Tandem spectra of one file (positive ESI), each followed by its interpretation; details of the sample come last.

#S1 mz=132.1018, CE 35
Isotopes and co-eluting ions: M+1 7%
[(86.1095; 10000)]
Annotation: The ion is C6H14NO2+. This scan alone may not settle the call. tR 696 s.

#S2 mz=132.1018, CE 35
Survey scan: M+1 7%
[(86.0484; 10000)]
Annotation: Ion formula probably C6H14NO2+. This scan alone may not settle the call. Much of the strong signal is not assigned to this ion. tR 692 s.

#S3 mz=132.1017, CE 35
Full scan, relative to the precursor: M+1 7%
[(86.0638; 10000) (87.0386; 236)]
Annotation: The ion is C6H14NO2+. This scan alone may not settle the call. Much of the strong signal is not assigned to this ion. tR 689 s.

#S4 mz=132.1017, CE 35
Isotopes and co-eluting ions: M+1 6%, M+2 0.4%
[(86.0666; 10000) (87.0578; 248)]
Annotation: The ion is C6H14NO2+. This scan alone may not settle the call. Much of the strong signal is not assigned to this ion. tR 691 s.

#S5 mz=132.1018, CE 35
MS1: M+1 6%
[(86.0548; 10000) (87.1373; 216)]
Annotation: Ion formula probably C6H14NO2+. This scan alone may not settle the call. Much of the strong signal is not assigned to this ion. tR 687 s.

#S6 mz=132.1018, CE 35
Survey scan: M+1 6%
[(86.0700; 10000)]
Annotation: Ion formula probably C6H14NO2+. Much of the strong signal is not assigned to this ion. tR 694 s.

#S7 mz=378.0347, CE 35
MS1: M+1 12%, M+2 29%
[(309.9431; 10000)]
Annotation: Likely inorganic or metal-containing ion. This scan alone may not settle the call. tR 697 s.

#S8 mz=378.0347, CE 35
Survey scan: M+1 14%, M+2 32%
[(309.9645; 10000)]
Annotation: Likely inorganic or metal-containing ion. This scan alone may not settle the call. tR 695 s.

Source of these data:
Listed for the study as a whole: Jatropha curcas, blank sample
Mass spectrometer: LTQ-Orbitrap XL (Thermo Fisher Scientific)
Sample metadata: isolate: KDRI2022_SE15_JC0001; organism: Jatropha curcas; dev stage: stage 1 (female flower-buds); tissue: fruit
Dataset: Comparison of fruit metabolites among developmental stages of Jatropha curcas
